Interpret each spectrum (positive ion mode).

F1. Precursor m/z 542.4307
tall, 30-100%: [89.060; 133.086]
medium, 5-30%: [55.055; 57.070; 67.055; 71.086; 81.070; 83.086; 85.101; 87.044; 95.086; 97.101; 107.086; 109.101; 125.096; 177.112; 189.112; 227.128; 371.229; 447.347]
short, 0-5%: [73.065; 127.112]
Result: Tentatively CCCCCCCCCCCOCCOCCOCCOCCOCCOCCOCCOCCO or a related isomer (C27H56O9, [M+NH4]+). (p = 0.52). Elutes at 5.3 min.
Peaks:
- 55.055: C4H7+
- 57.070: C4H9+
- 67.055: C5H7+
- 71.086: C5H11+
- 73.065: C4H9O+
- 81.070: C6H9+
- 83.086: C6H11+
- 85.101: C6H13+
- 87.044: C4H7O2+
- 89.060: C4H9O2+
- 95.086: C7H11+
- 97.101: C7H13+
- 107.086: C8H11+
- 109.101: C8H13+
- 125.096: C8H13O+
- 127.112: C8H15O+
- 177.112: C8H17O4+
- 189.112: C9H17O4+
- 227.128: C12H19O4+
- 371.229: C16H35O9+
Possible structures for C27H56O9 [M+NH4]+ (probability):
- CCCCCCCCCCCOCCOCCOCCOCCOCCOCCOCCOCCO 0.42
- not listed 0.58

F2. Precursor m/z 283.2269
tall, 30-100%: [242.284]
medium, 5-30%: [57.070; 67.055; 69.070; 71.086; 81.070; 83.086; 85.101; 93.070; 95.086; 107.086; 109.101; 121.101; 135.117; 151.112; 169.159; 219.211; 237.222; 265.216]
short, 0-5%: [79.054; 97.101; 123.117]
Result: The ion is C17H31O3+. (p = 0.98). Elutes at 5.3 min.
Peaks:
- 57.070: C4H9+
- 67.055: C5H7+
- 69.070: C5H9+
- 71.086: C5H11+
- 79.054: C6H7+
- 81.070: C6H9+
- 83.086: C6H11+
- 85.101: C6H13+
- 93.070: C7H9+
- 95.086: C7H11+
- 97.101: C7H13+
- 107.086: C8H11+
- 109.101: C8H13+
- 123.117: C9H15+
- 135.117: C10H15+
- 151.112: C10H15O+
- 169.159: C11H21O+
- 219.211: C16H27+
- 237.222: C16H29O+
- 265.216: C17H29O2+

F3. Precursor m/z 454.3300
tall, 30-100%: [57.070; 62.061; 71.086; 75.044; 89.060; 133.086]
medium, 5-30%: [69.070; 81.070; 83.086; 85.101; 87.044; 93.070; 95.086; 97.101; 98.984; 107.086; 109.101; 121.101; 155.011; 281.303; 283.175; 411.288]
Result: Fragments with one fitting formula: 109.101 C8H13+, 107.086 C8H11+, 97.101 C7H13+, 95.086 C7H11+, 93.070 C7H9+, 89.060 C4H9O2+, 87.044 C4H7O2+, 85.101 C6H13+, 83.086 C6H11+, 81.070 C6H9+, 75.044 C3H7O2+, 71.086 C5H11+, 69.070 C5H9+, 62.061 C2H8NO+, 57.070 C4H9+. Ranked ion formulas (unconfirmed): C22H49NO6P+ 0.45. Elutes at 5.3 min.

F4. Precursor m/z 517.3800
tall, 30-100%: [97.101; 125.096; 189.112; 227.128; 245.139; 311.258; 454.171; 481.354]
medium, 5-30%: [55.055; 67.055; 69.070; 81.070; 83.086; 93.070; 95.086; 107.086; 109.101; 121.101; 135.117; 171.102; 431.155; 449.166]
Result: Fragments with one fitting formula: 135.117 C10H15+, 109.101 C8H13+, 107.086 C8H11+, 97.101 C7H13+, 95.086 C7H11+, 93.070 C7H9+, 83.086 C6H11+, 81.070 C6H9+, 69.070 C5H9+, 67.055 C5H7+, 55.055 C4H7+. Elutes at 5.3 min.

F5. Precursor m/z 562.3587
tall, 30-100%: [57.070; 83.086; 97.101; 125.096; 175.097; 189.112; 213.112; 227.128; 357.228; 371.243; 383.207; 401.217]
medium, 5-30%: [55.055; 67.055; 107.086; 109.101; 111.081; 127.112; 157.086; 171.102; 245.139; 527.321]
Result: Ion formula probably C28H52NO10+. Elutes at 5.3 min.
Peaks:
- 55.055: C4H7+
- 57.070: C4H9+
- 67.055: C5H7+
- 83.086: C6H11+
- 97.101: C7H13+
- 107.086: C8H11+
- 109.101: C8H13+
- 111.081: C7H11O+
- 125.096: C8H13O+
- 127.112: C8H15O+
- 157.086: C8H13O3+
- 171.102: C9H15O3+
- 175.097: C8H15O4+
- 189.112: C9H17O4+
- 213.112: C11H17O4+
- 227.128: C12H19O4+
- 245.139: C12H21O5+
- 357.228: C19H33O6+
- 371.243: C20H35O6+
- 401.217: C20H33O8+
- 527.321: C28H47O9+

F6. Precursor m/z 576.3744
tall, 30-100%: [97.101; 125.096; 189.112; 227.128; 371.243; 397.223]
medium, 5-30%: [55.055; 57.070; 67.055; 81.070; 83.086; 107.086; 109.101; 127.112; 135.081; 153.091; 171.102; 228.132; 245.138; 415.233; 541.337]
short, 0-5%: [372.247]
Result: Ion formula probably C29H54NO10+. Elutes at 5.3 min.
Peaks:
- 55.055: C4H7+
- 57.070: C4H9+
- 67.055: C5H7+
- 81.070: C6H9+
- 83.086: C6H11+
- 97.101: C7H13+
- 107.086: C8H11+
- 109.101: C8H13+
- 125.096: C8H13O+
- 127.112: C8H15O+
- 135.081: C9H11O+
- 153.091: C9H13O2+
- 171.102: C9H15O3+
- 189.112: C9H17O4+
- 227.128: C12H19O4+
- 245.138: C12H21O5+
- 371.243: C20H35O6+
- 415.233: C21H35O8+
- 541.337: C29H49O9+

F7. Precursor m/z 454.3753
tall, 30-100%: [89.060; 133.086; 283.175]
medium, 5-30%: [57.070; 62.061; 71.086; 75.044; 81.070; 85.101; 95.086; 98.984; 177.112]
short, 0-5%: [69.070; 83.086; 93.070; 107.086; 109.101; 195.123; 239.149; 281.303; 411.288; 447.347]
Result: Tentatively CCCCCCCCCCCOCCOCCOCCOCCOCCOCCO or a related isomer (C23H48O7, [M+NH4]+). Class: Organooxygen compounds. (p = 0.62). Elutes at 5.3 min.
Peaks:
- 57.070: C4H9+
- 71.086: C5H11+
- 75.044: C3H7O2+
- 81.070: C6H9+
- 85.101: C6H13+
- 89.060: C4H9O2+
- 95.086: C7H11+
- 109.101: C8H13+
- 177.112: C8H17O4+
- 283.175: C12H27O7+
Possible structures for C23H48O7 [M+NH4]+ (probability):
- CCCCCCCCCCCOCCOCCOCCOCCOCCOCCO 0.62
- not listed 0.38

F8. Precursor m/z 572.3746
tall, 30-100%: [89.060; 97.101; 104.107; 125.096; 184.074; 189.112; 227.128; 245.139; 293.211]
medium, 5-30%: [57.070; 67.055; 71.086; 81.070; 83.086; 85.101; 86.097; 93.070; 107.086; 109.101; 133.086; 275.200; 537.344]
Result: Ion formula probably C30H55NO7P+. This scan alone may not settle the call. (p = 0.51). Elutes at 5.2 min.
Peaks:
- 57.070: C4H9+
- 67.055: C5H7+
- 71.086: C5H11+
- 81.070: C6H9+
- 83.086: C6H11+
- 85.101: C6H13+
- 86.097: C5H12N+
- 93.070: C7H9+
- 97.101: C7H13+
- 104.107: C5H14NO+
- 107.086: C8H11+
- 109.101: C8H13+
- 125.096: C8H13O+
- 184.074: C5H15NO4P+
- 189.112: C9H17O4+
- 227.128: C12H19O4+
- 275.200: C18H27O2+
- 293.211: C18H29O3+

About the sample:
Sample origin: Homo sapiens
Instrument: Q Exactive
Preparation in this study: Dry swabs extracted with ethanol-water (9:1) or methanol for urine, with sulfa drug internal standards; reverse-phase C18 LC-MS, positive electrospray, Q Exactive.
Material: vagina
Method: C18 positive ESI, Q Exactive
Extract: ethanol-water (9:1)
Clinical group: healthy
Dataset: Amerindians UrbanizationGradient
